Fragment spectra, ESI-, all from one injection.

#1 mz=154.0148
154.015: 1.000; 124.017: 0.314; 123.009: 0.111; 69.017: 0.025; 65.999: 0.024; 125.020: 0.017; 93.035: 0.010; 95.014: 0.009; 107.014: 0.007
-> Tentatively 4-Nitrocatechol, O=[N+]([O-])c1ccc(O)c(O)c1 (C6H5NO4, [M-H]-). Collision energy 27.5.

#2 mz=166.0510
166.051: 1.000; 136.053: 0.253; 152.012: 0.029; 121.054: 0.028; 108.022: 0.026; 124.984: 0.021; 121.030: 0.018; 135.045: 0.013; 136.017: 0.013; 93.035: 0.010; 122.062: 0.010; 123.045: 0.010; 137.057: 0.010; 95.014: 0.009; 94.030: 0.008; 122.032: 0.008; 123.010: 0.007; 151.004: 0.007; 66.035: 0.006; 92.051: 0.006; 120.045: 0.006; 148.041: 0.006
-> Ion C8H8NO3-, likely [M-H]- of C8H9NO3; structure open. Collision energy 27.5.

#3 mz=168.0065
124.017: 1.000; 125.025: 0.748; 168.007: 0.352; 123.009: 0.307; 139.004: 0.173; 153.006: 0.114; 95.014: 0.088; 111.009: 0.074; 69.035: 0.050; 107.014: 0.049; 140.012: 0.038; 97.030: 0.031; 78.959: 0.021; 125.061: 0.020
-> Neutral losses: CO2 to 124.017. Low-mass fragments fit 111.009 C5H3O3-, 95.014 C5H3O2-. Collision energy 27.5.

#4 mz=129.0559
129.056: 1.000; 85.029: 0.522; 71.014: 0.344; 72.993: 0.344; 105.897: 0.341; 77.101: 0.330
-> Ion C6H9O3-, likely [M-H]- of C6H10O3; structure open. Confidence 0.90. Collision energy 27.5.
Possible structures for C6H10O3 [M-H]- (probability): 2-Oxohexanoic acid, CCCCC(=O)C(=O)O (6%) | 4-methyl-2-oxopentanoic acid, CC(C)CC(=O)C(=O)O (4%) | 2-hydroxyhexane-3,4-dione, CCC(=O)C(=O)C(C)O (in silico) (3%) | something else (87%)
Peak assignments: 71.014 C3H3O2- loss of C3H6O | 72.993 C2HO3- loss of C4H8 | 85.029 C4H5O2- loss of C2H4O | 129.056 C6H9O3- (precursor)

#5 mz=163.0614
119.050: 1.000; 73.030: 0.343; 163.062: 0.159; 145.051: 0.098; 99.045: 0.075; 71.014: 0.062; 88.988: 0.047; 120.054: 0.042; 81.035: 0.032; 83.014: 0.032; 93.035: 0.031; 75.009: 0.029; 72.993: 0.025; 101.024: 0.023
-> Ion formula C6H11O5-; adduct and structure open. Much of the strong signal is not assigned to this ion. Collision energy 27.5.

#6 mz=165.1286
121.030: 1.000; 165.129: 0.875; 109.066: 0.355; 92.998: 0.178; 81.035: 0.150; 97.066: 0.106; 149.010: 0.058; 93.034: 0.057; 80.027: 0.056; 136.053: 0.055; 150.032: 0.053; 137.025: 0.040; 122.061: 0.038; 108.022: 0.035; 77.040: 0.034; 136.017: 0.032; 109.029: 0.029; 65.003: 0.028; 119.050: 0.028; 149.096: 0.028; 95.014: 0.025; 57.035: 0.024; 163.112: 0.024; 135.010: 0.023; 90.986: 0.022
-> Ion C11H17O-, likely [M-H]- of C11H18O; structure open. Collision energy 27.5.

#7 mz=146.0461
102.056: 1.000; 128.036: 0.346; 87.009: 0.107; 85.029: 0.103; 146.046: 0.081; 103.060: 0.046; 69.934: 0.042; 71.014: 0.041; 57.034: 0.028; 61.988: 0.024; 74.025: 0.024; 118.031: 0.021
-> Likely glutamic acid, NC(CCC(=O)O)C(=O)O (C5H9NO4, [M-H]-). Confidence 0.86. Collision energy 27.5.
Possible structures for C5H9NO4 [M-H]- (probability): glutamic acid, NC(CCC(=O)O)C(=O)O (86%) | something else (14%)
Peak assignments: 71.014 C3H3O2- loss of C2H5NO2 | 85.029 C4H5O2- loss of CH3NO2 | 87.009 C3H3O3- loss of C2H5NO | 102.056 C4H8NO2- loss of CO2 | 128.036 C5H6NO3- loss of H2O | 146.046 C5H8NO4- (precursor)

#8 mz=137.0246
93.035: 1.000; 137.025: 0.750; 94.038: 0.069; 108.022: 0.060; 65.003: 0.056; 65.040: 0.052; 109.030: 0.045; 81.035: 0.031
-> Best ion formula, uncertain: C7H5O3-. The call may need more than this one scan. Confidence 0.84. Collision energy 27.5.
Peak assignments: 65.003 C4HO- loss of C3H4O2 | 65.040 C5H5- loss of C2O3 | 93.035 C6H5O- loss of CO2 | 109.030 C6H5O2- loss of CO | 137.025 C7H5O3- (precursor)

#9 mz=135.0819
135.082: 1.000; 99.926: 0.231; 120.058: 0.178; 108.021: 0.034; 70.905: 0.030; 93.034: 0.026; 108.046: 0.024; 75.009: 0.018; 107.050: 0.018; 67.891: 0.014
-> Ion C9H11O-, likely [M-H]- of C9H12O; structure open. Collision energy 27.5.

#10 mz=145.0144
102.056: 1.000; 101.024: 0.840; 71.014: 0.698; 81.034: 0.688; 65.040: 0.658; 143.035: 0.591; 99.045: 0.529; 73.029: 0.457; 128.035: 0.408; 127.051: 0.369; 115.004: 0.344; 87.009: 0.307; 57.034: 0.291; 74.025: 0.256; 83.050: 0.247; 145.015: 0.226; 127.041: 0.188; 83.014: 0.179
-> Ion C5H5O5-, likely [M-H]- of C5H6O5; structure open. Collision energy 27.5.

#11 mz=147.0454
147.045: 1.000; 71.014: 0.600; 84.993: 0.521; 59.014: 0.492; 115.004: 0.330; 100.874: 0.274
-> Ion formula C9H7O2-; adduct and structure open. Collision energy 27.5.

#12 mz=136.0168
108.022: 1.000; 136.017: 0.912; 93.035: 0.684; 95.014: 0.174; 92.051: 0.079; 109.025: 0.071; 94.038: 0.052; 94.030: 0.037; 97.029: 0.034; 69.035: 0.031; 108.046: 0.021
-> Neutral losses: CO to 108.022. Low-mass fragments fit 95.014 C5H3O2-. Collision energy 27.5.

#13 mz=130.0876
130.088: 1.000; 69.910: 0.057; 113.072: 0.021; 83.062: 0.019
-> Best ion formula, uncertain: C6H12NO2-. Collision energy 27.5.

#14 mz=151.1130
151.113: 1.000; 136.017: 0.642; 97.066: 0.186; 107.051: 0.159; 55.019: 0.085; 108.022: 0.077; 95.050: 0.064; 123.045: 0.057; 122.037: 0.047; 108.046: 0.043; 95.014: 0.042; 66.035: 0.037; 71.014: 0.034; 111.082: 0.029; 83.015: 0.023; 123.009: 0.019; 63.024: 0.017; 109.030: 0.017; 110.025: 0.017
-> Best ion formula, uncertain: C10H15O-. Collision energy 27.5.

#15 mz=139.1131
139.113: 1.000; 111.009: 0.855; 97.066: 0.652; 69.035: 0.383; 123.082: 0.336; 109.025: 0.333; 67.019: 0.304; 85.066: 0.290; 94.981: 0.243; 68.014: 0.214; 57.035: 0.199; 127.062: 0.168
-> Ion C9H15O-, likely [M-H]- of C9H16O; structure open. Confidence 0.85. Collision energy 27.5.
Possible structures for C9H16O [M-H]- (probability): 7-methyloct-6-en-4-one, CCCC(=O)CC=C(C)C (9%) | 4-Isopropylcyclohexanone, CC(C)C1CCC(=O)CC1 (4%) | something else (87%)
Peak assignments: 57.035 C3H5O- loss of C6H10 | 67.019 C4H3O- loss of C5H12 | 69.035 C4H5O- loss of C5H10 | 85.066 C5H9O- loss of C4H6 | 97.066 C6H9O- loss of C3H6 | 123.082 C8H11O- loss of CH4 | 139.113 C9H15O- (precursor)

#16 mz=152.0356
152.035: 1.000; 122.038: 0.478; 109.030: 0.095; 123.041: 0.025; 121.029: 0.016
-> Ion formula C7H6NO3-; adduct and structure open. Collision energy 27.5.

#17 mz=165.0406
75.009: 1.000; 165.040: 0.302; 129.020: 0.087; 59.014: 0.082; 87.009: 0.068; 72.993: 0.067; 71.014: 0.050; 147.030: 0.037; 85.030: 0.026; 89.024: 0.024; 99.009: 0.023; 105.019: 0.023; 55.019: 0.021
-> Likely Xylonic acid, O=C(O)C(O)C(O)C(O)CO (C5H10O6, [M-H]-). Confidence 0.79. Collision energy 27.5.
Possible structures for C5H10O6 [M-H]- (probability): Xylonic acid, O=C(O)C(O)C(O)C(O)CO (79%) | something else (21%)
Peak assignments: 59.014 C2H3O2- acetate or sugar cross-ring ion | 71.014 C3H3O2- loss of C2H6O4 | 72.993 C2HO3- loss of C3H8O3 | 75.009 C2H3O3- loss of C3H6O3 | 87.009 C3H3O3- loss of C2H6O3 | 129.020 C5H5O4- loss of 2 H2O | 165.040 C5H9O6- (precursor)

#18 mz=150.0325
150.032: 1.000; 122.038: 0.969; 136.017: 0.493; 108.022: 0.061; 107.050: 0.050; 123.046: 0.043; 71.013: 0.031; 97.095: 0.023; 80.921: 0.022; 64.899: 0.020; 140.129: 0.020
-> Neutral losses: CO to 122.038. Candidate ion formulas, none certain: C4H9NO3P-, score 0.25. Collision energy 27.5.

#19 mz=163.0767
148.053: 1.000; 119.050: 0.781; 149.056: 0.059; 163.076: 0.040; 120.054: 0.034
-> Ion C10H11O2-, likely [M-H]- of C10H12O2; structure open. Likely class: Phenols. Confidence 0.98. Collision energy 27.5.
Possible structures for C10H12O2 [M-H]- (probability): Isoeugenol, CC=Cc1ccc(O)c(OC)c1 (24%) | Chavibetol, C=CCc1ccc(OC)c(O)c1 (11%) | o-Eugenol, C=CCc1cccc(OC)c1O (4%) | something else (61%)
Peak assignments: 119.050 C8H7O- loss of C2H4O | 148.053 C9H8O2-• | 163.076 C10H11O2- (precursor)

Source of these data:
Species named by the depositors: Persicaria chinensis
Mass spectrometer: Q Exactive
Data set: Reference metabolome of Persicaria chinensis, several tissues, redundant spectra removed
